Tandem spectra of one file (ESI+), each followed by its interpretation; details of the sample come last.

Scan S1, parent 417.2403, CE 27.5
55.0551	10	C4H7+
67.0551	53	C5H7+
69.0708	10	C5H9+
79.0549	19	C6H7+
81.0706	76	C6H9+
83.0862	10	C6H11+
91.0550	13	C7H7+
93.0705	18	C7H9+
95.0861	58	C7H11+
98.9847	92	H4O4P+
105.0701	10	C8H9+
107.0860	12	C8H11+
109.1016	29	C8H13+
121.1014	11	C9H13+
123.1170	13	C9H15+
155.0105	100	C3H8O5P+
245.2267	23	C18H29+
263.2372	47	C18H31O+
Interpretation: Ion formula probably C21H38O6P+. Confidence 0.64.
Chance of each structure for C21H37O6P [M+H]+: 0.43 CPA(18:2(9Z,12Z)/0:0), CCCCCC=CCC=CCCCCCCCC(=O)OCC1COP(=O)(O)O1; 0.57 not listed

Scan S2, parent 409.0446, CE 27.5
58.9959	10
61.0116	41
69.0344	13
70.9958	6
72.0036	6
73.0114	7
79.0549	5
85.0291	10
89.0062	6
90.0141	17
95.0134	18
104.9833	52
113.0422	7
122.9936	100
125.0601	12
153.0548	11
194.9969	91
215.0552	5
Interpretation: By mass alone: 153.0548 C8H9O3+, 125.0601 C7H9O2+.

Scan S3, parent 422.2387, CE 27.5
70.0660	25
72.0816	17
81.0706	30	C6H9+
84.0815	19
85.0290	12	C4H5O2+
86.0971	29
95.0860	10	C7H11+
99.0446	57	C5H7O2+
107.0857	10	C8H11+
109.1018	15	C8H13+
121.1015	19	C9H13+
129.1024	10
163.1118	11	C11H15O+
165.1278	11	C11H17O+
181.1228	17	C11H17O2+
189.1276	11	C13H17O+
207.1371	16
225.1487	100	C13H21O3+
Interpretation: Ion formula probably C19H36NO9+. Confidence 0.82.

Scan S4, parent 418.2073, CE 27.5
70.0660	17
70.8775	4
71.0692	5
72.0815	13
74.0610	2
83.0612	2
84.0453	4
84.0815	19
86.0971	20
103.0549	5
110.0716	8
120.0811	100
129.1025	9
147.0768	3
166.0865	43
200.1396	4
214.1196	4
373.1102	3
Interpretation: By mass alone: 166.0865 C9H12NO2+, 129.1025 C6H13N2O+, 120.0811 C8H10N+, 110.0716 C5H8N3+.

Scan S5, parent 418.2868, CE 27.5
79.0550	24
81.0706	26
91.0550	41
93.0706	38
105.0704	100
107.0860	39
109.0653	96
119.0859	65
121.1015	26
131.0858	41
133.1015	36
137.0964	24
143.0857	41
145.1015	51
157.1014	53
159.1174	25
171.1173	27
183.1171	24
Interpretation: By mass alone: 171.1173 C13H15+, 159.1174 C12H15+, 157.1014 C12H13+, 145.1015 C11H13+, 143.0857 C11H11+, 137.0964 C9H13O+, 133.1015 C10H13+, 131.0858 C10H11+, 121.1015 C9H13+, 119.0859 C9H11+, 109.0653 C7H9O+, 107.0860 C8H11+, 105.0704 C8H9+.

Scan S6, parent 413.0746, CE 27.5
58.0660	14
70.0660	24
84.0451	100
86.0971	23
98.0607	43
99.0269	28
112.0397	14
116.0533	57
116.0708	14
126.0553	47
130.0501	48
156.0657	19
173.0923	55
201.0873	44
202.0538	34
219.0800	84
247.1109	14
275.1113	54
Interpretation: By mass alone: 173.0923 C7H13N2O3+, 156.0657 C7H10NO3+, 130.0501 C5H8NO3+, 126.0553 C6H8NO2+, 116.0708 C5H10NO2+, 112.0397 C5H6NO2+, 98.0607 C5H8NO+.

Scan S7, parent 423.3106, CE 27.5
67.0551	27	C5H7+
79.0550	27	C6H7+
81.0707	34	C6H9+
91.0548	16	C7H7+
93.0705	29	C7H9+
95.0861	28	C7H11+
97.0290	33	C5H5O2+
99.0447	17	C5H7O2+
105.0704	13	C8H9+
107.0860	16	C8H11+
109.0653	17	C7H9O+
109.1016	14	C8H13+
121.1014	19	C9H13+
123.0808	41	C8H11O+
127.0393	12	C6H7O3+
179.1432	70	C12H19O+
331.2633	31	C22H35O2+ (loss of C3H8O3)
423.3107	100	C25H43O5+ precursor
Interpretation: Ion C25H43O5+, likely [M+H]+ of C25H42O5; structure open. Confidence 0.79.
Chance of each structure for C25H42O5 [M+H]+: 0.16 CCCCCc1oc(C=CCCCCCCCCC(=O)OCC(O)CO)c(C)c1C (in silico); 0.84 not listed

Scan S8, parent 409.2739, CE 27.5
79.0550	22	C6H7+
81.0707	35	C6H9+
91.0549	48	C7H7+
93.0705	43	C7H9+
95.0498	42	C6H7O+
95.0861	31	C7H11+
105.0704	100	C8H9+
107.0861	30	C8H11+
119.0860	65	C9H11+
131.0859	24	C10H11+
133.1014	27	C10H13+
145.1015	36	C11H13+
147.1169	39	C11H15+
157.1015	24	C12H13+
165.0913	30	C10H13O2+
175.1122	24	C12H15O+
221.1537	67	C14H21O2+
409.2742	42	C27H37O3+ precursor
Interpretation: Ion C27H37O3+, likely [M+H]+ of C27H36O3; structure open. Confidence 0.80.
Chance of each structure for C27H36O3 [M+H]+: 0.23 Apo-10'-violaxanthal, CC(C=CC=O)=CC=CC=C(C)C=CC=C(C)C=CC12OC1(C)CC(O)CC2(C)C; 0.05 CC(C=CC=O)=CC=CC=C(C)C=CC=C(C)C1C=C2C(C)(C)CC(O)CC2(C)O1 (in silico); 0.03 CC(=O)CCCC(C)(C)C(=O)C=CC(C)=CC=CC(C)=CC=CC=C(C)C=CC=O; 0.69 not listed

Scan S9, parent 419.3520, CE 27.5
55.0552	8	C4H7+
57.0708	16	C4H9+
69.0707	12	C5H9+
71.0865	9	C5H11+
79.0549	11	C6H7+
81.0707	11	C6H9+
83.0499	8	C5H7O+
83.0861	6	C6H11+
93.0705	6	C7H9+
95.0861	9	C7H11+
97.0654	12	C6H9O+
107.0860	5	C8H11+
125.0601	54	C7H9O2+
127.0389	8	C6H7O3+
139.0391	9	C7H7O3+
153.0548	100	C8H9O3+
373.3463	6	C26H45O+ (loss of CH2O2)
419.3515	36	C27H47O3+ precursor
Interpretation: Ion formula probably C27H47O3+. Confidence 0.86.

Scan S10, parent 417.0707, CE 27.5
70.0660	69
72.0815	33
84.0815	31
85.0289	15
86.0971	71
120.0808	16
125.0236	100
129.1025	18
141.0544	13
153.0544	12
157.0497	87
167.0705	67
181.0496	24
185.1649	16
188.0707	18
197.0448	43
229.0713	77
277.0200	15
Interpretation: By mass alone: 167.0705 C9H11O3+, 157.0497 C7H9O4+, 153.0544 C8H9O3+, 141.0544 C7H9O3+, 129.1025 C6H13N2O+, 125.0236 C6H5O3+, 120.0808 C8H10N+, 85.0289 C4H5O2+.

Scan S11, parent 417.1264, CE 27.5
70.0660	100	C4H8N+
72.0816	5	C4H10N+
84.0452	4
84.0815	4
86.0971	7	C5H12N+
98.0606	4
126.0375	15	C6H8NS+
139.0867	4
154.0319	4
199.0534	5	C8H11N2O2S+
204.1137	9	C11H14N3O+
217.0636	4
219.0801	15
296.1065	10	C13H18N3O3S+
320.0736	4
372.1049	26	C15H22N3O4S2+ (loss of CH3NO)
400.0996	9	C16H22N3O5S2+ (loss of NH3)
417.1267	32	C16H25N4O5S2+ precursor
Interpretation: Ion C16H25N4O5S2+, likely [M+H]+ of C16H24N4O5S2; structure open. Confidence 0.79.
Chance of each structure for C16H24N4O5S2 [M+H]+: 0.12 NC1CSSCC(C(=O)O)NC(=O)C2CCCN2C(=O)C2CCCN2C1=O (in silico); 0.88 not listed

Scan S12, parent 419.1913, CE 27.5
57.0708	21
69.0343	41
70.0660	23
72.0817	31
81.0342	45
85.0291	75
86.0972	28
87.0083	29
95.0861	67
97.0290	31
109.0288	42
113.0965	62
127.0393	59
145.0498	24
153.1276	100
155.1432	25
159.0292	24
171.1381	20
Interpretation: Precursor loses C12H20O10 to 95.0861. By mass alone: 171.1381 C10H19O2+, 159.0292 C6H7O5+, 155.1432 C10H19O+, 153.1276 C10H17O+, 145.0498 C6H9O4+, 127.0393 C6H7O3+, 113.0965 C7H13O+, 109.0288 C6H5O2+, 97.0290 C5H5O2+, 95.0861 C7H11+.

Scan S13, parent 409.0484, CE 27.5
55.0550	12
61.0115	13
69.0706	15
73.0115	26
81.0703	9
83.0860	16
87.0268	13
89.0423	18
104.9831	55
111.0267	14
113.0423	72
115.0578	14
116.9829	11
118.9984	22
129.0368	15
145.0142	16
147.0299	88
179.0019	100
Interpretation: By mass alone: 83.0860 C6H11+, 81.0703 C6H9+.

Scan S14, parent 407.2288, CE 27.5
69.0707	13	C5H9+
70.0660	26	C4H8N+
72.0816	11	C4H10N+
83.0611	33	C4H7N2+
84.0451	45	C4H6NO+
84.0814	13	C5H10N+
86.0971	100	C5H12N+
101.0715	9	C4H9N2O+
120.0811	85	C8H10N+
129.0660	23	C5H9N2O2+
166.0865	40	C9H12NO2+
196.1446	29	C10H18N3O+
197.1285	18	C10H17N2O2+
205.0969	9	C11H13N2O2+
214.1552	21	C10H20N3O2+
224.1398	12	C11H18N3O2+
242.1502	13	C11H20N3O3+
389.2175	16
Interpretation: [M+H]+ of C20H30N4O5; a weak lead is Gln-Leu-Phe, CC(C)CC(NC(=O)C(N)CCC(N)=O)C(=O)NC(Cc1ccccc1)C(=O)O or something close to it. Confidence 0.52.
Chance of each structure for C20H30N4O5 [M+H]+: 0.22 Gln-Leu-Phe, CC(C)CC(NC(=O)C(N)CCC(N)=O)C(=O)NC(Cc1ccccc1)C(=O)O; 0.07 Gln-Ile-Phe, CCC(C)C(NC(=O)C(N)CCC(N)=O)C(=O)NC(Cc1ccccc1)C(=O)O; 0.71 not listed

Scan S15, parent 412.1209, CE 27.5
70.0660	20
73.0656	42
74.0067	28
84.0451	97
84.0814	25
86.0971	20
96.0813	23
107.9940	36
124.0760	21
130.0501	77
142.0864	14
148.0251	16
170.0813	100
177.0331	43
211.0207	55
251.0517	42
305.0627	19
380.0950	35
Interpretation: Precursor loses CH4O to 380.0950. By mass alone: 170.0813 C8H12NO3+, 142.0864 C7H12NO2+, 130.0501 C5H8NO3+, 124.0760 C7H10NO+, 96.0813 C6H10N+.

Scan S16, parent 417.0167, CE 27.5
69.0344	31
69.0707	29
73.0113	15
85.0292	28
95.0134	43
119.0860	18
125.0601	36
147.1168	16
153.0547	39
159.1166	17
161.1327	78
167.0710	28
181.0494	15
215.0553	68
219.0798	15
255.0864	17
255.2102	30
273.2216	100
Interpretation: By mass alone: 167.0710 C9H11O3+, 161.1327 C12H17+, 153.0547 C8H9O3+, 147.1168 C11H15+, 125.0601 C7H9O2+, 119.0860 C9H11+.

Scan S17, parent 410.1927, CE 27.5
70.0660	7	C4H8N+
72.0816	6	C4H10N+
84.0814	5	C5H10N+
86.0971	24	C5H12N+
88.0400	5	C3H6NO2+
91.0549	24	C7H7+
119.0496	16	C8H7O+
129.1024	4	C6H13N2O+
132.1022	7	C6H14NO2+
136.0759	100	C8H10NO+
146.0602	5	C9H8NO+
159.1133	4
166.0863	3
207.1137	3
233.0923	9	C12H13N2O3+
247.1296	8	C10H19N2O5+
251.1029	26	C12H15N2O4+
279.0978	18	C13H15N2O5+
Interpretation: [M+H]+ of C19H27N3O7; a weak lead is Tyr-Ile-Asp, CCC(C)C(NC(=O)C(N)Cc1ccc(O)cc1)C(=O)NC(CC(=O)O)C(=O)O or something close to it. Confidence 0.52.

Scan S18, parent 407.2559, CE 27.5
57.0344	5	C3H5O+
57.0708	8	C4H9+
67.0550	3
71.0864	4
81.0707	3
85.1019	2
95.0862	4	C7H11+
113.0002	97	CH6O4P+
169.0262	100	C4H10O5P+
Interpretation: Ion C20H40O6P+, likely [M+H]+ of C20H39O6P; structure open. Confidence 0.81.
Chance of each structure: 0.16 CCCCCCCCCCCCCCCC(=O)OCC1COP(=O)(OC)O1 as [M+H]+ (in silico); 0.09 CCCCCCCCCCCCCCCC(=O)OCC(O)COP(=O)(O)OC as [M+H-H2O]+; 0.75 not listed

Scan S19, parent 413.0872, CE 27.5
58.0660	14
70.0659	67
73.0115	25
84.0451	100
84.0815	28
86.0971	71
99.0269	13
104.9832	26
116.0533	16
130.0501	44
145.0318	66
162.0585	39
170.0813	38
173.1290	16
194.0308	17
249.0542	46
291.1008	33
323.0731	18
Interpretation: By mass alone: 173.1290 C8H17N2O2+, 170.0813 C8H12NO3+, 130.0501 C5H8NO3+.

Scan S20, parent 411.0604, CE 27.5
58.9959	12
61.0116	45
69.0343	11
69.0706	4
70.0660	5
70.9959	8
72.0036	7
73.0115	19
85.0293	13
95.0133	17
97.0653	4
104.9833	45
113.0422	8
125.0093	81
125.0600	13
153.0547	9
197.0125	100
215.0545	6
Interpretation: By mass alone: 153.0547 C8H9O3+, 125.0600 C7H9O2+, 95.0133 C5H3O2+.

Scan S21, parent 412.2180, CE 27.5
69.0707	11	C5H9+
70.0661	16
71.0500	70	C4H7O+
72.0815	11
74.0066	12
84.0451	33
84.0815	24
85.0291	100	C4H5O2+
86.0971	17
105.9783	17
116.0534	13
129.0549	38	C6H9O3+
131.0453	11
136.0760	16
147.0654	22	C6H11O4+
164.9861	20
177.0331	11
283.0245	11
Interpretation: Ion formula probably C17H34NO10+. Confidence 0.83.

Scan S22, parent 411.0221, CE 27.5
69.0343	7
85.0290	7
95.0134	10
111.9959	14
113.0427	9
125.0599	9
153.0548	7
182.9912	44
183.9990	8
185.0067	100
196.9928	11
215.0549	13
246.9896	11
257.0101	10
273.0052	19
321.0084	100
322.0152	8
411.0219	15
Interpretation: By mass alone: 153.0548 C8H9O3+, 125.0599 C7H9O2+, 85.0290 C4H5O2+.

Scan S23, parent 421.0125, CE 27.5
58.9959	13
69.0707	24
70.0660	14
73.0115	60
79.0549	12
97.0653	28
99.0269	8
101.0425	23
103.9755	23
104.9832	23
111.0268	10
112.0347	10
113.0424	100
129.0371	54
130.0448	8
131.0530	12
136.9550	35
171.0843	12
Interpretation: By mass alone: 97.0653 C6H9O+.

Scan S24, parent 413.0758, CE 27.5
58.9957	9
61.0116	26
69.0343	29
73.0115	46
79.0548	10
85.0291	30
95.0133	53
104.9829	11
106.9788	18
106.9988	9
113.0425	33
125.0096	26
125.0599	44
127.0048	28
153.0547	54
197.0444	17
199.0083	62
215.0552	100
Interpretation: By mass alone: 153.0547 C8H9O3+, 125.0599 C7H9O2+, 95.0133 C5H3O2+, 79.0548 C6H7+.

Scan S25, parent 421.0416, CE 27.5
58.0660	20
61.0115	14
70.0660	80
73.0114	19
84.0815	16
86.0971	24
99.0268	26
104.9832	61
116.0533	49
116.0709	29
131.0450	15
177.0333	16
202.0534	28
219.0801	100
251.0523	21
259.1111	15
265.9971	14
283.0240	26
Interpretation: By mass alone: 116.0709 C5H10NO2+.

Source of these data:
Source given for the study: Allium macrostemon
MS platform: Q Exactive
Project: Reference metabolome of Allium macrostemon, several tissues, redundant spectra removed
